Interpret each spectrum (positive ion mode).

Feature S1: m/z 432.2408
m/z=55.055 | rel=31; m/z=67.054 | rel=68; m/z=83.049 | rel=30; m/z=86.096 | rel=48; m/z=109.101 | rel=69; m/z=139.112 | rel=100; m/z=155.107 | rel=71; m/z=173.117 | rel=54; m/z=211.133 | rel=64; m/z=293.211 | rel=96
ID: Ion formula probably C21H38NO6S+. This ion alone may not settle the call. Confidence 0.83. RT = 2.6 min.
Assigned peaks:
  55.055 C4H7+
  67.054 C5H7+
  83.049 C5H7O+
  86.096 C5H12N+
  109.101 C8H13+
  139.112 C9H15O+
  155.107 C9H15O2+
  173.117 C9H17O3+
  211.133 C12H19O3+
  293.211 C18H29O3+ (C3H9NO3S lost)

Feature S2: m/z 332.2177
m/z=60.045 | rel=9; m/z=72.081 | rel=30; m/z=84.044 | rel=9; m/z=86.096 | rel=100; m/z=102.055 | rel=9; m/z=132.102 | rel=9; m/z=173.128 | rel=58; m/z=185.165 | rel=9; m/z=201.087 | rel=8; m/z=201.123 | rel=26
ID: Likely formula C15H29N3O5 ([M+H]+, ion C15H30N3O5+). Confidence 0.94. RT = 2.6 min.
Candidates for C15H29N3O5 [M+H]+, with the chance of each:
  Leu-Thr-Val, CC(C)CC(N)C(=O)NC(C(=O)NC(C(=O)O)C(C)C)C(C)O: 0.07
  Val-Thr-Leu, CC(C)CC(NC(=O)C(NC(=O)C(N)C(C)C)C(C)O)C(=O)O: 0.07
  not listed: 0.86
Assigned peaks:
  60.045 C2H6NO+
  72.081 C4H10N+
  84.044 C4H6NO+
  86.096 C5H12N+
  102.055 C4H8NO2+
  132.102 C6H14NO2+
  173.128 C8H17N2O2+ (C7H13NO3 lost)
  185.165 C10H21N2O+ (C5H9NO4 lost)
  201.087 C8H13N2O4+ (C7H17NO lost)
  201.123 C9H17N2O3+ (C6H13NO2 lost)

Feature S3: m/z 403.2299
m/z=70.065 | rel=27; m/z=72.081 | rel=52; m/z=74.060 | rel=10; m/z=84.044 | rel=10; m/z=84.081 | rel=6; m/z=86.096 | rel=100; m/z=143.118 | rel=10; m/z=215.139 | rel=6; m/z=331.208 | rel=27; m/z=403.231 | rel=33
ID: By mass alone: 143.118 C7H15N2O+, 86.096 C5H12N+, 84.081 C5H10N+, 84.044 C4H6NO+, 74.060 C3H8NO+, 72.081 C4H10N+, 70.065 C4H8N+. Tentative formulas, best first: C16H31N6O6+ 0.41. RT = 2.6 min

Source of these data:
Species: Mus musculus
Acquired on: Q Exactive
Run details: material: small intestine tissue; setting: duodenum; treatment: Trypanosoma cruzi infection; health: Chagas disease; time: 89 days post infection; distance from anus: 50 cm; method: C8 reverse phase, positive mode, Q Exactive ddMS2
Study: Mice GIMap Small-Intestine Positive
